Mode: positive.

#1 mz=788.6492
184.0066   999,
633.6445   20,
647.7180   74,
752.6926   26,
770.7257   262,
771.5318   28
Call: Ion formula probably C45H91NO7P+. A better scan would help confirm this. Retention time: 23.5 min.

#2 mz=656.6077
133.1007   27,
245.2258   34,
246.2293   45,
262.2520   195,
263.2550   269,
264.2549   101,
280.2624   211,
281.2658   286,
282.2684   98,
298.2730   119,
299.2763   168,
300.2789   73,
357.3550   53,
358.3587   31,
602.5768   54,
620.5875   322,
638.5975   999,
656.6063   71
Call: Ion formula probably C40H80NO5+. The selected precursor is its M+2 isotope peak. Retention time: 23.5 min.

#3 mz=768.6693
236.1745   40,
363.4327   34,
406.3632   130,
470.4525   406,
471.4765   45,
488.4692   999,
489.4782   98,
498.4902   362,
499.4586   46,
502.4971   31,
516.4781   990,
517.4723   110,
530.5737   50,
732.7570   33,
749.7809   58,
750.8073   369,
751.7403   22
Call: Ion formula C46H90NO7+; adduct and structure open. A better scan would help confirm this. Retention time: 23.5 min.

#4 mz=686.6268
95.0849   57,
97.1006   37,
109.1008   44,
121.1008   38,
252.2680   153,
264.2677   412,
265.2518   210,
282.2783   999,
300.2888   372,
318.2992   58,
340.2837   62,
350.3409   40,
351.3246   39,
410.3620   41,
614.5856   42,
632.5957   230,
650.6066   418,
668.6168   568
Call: Tentatively the lipid Cer 41:0;O5 (C41H83NO6, [M+H]+). Estimated probability 0.78. Retention time: 23.5 min.
Peaks: 95.0849: C7H11+ | 109.1008: C8H13+ | 252.2680: C17H34N+ | 264.2677: C18H34N+ | 265.2518: C18H33O+ | 282.2783: C18H36NO+ | 300.2888: C18H38NO2+ | 318.2992: C18H40NO3+ | 340.2837: C20H38NO3+ | 350.3409: C23H44NO+ | 614.5856: C41H76NO2+ loss of H8O4 | 632.5957: C41H78NO3+ loss of 3 H2O | 650.6066: C41H80NO4+ loss of 2 H2O | 668.6168: C41H82NO5+ loss of H2O

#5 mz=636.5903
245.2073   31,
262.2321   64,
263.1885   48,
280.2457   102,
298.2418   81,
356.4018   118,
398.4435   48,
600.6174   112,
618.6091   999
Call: Ion formula probably C40H78NO4+. A better scan would help confirm this. Much of the strong signal is not assigned to this ion. Retention time: 23.5 min.

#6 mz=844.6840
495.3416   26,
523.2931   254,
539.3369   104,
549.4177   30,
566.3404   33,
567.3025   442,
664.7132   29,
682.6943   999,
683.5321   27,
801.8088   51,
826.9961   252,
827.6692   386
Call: Ion formula probably C48H94NO10+. Retention time: 23.6 min.

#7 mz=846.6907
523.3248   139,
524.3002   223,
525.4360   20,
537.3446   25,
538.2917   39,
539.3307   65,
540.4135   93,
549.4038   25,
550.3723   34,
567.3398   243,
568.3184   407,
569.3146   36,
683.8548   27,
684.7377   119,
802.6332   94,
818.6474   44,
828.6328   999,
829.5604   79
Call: Ion formula probably C48H94NO10+. The selected precursor is its M+2 isotope peak. Retention time: 23.6 min.

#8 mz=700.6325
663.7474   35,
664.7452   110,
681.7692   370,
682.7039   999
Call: Ion formula C42H84NO6+; adduct and structure open. The selected precursor is its M+2 isotope peak. Retention time: 23.6 min.

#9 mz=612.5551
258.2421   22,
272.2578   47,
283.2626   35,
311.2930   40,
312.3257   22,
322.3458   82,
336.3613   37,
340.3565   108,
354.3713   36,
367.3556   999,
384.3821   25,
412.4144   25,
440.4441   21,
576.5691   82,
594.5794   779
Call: Reads as inorganic or metal-containing ion. A better scan would help confirm this. Estimated probability 0.78. Retention time: 23.6 min.

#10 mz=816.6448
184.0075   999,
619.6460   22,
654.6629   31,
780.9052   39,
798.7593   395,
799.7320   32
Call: Ion formula probably C46H91NO8P+. A better scan would help confirm this. Retention time: 23.6 min.

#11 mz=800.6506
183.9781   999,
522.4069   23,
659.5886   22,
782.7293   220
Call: Ion formula probably C46H91NO7P+. Retention time: 23.7 min.

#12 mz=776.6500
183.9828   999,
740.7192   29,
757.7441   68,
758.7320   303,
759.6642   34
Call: Ion formula probably C44H91NO7P+. A better scan would help confirm this. Much of the strong signal is not assigned to this ion. Retention time: 23.7 min.

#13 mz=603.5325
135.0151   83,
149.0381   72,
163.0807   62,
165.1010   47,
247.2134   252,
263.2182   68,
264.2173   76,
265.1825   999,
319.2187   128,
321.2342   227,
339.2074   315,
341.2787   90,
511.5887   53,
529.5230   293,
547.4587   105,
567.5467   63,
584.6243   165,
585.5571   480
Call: Ion formula C39H71O4+; adduct and structure open. A better scan would help confirm this. Retention time: 23.7 min.

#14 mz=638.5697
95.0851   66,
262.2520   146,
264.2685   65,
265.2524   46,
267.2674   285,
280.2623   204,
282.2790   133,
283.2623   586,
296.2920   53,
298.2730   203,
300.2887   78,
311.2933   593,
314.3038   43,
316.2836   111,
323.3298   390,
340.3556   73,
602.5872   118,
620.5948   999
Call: Ion formula probably C39H76NO5+. Estimated probability 0.80. Retention time: 23.7 min.
Peaks: 95.0851: C7H11+ | 262.2520: C18H32N+ | 264.2685: C18H34N+ | 265.2524: C18H33O+ | 267.2674: C18H35O+ | 280.2623: C18H34NO+ | 282.2790: C18H36NO+ | 283.2623: C18H35O2+ | 298.2730: C18H36NO2+ | 300.2887: C18H38NO2+ | 311.2933: C20H39O2+ | 314.3038: C19H40NO2+ | 316.2836: C18H38NO3+ | 323.3298: C22H43O+ | 340.3556: C22H46NO+

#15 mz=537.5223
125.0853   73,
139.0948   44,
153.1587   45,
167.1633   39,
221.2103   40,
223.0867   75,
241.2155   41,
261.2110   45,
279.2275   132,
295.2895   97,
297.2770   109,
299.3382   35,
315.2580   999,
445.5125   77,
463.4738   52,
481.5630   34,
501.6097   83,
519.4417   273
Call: Ion formula probably C35H69O3+. A better scan would help confirm this. Much of the strong signal is not assigned to this ion. Retention time: 23.7 min.

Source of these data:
Source given for the study: soil microbial community
Instrument: LTQ Orbitrap Velos Pro
Preparation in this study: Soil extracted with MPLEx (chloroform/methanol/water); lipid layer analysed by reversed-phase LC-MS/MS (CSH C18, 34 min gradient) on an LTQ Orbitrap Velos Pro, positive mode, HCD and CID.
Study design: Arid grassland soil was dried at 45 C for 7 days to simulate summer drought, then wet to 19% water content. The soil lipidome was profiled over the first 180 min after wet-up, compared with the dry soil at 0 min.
Run details: material: arid grassland soil; time: 10 min after wet-up; treatment: rewetting with water to 19% gravimetric water; method: LC-MS/MS positive mode, reversed-phase lipidomics
Project: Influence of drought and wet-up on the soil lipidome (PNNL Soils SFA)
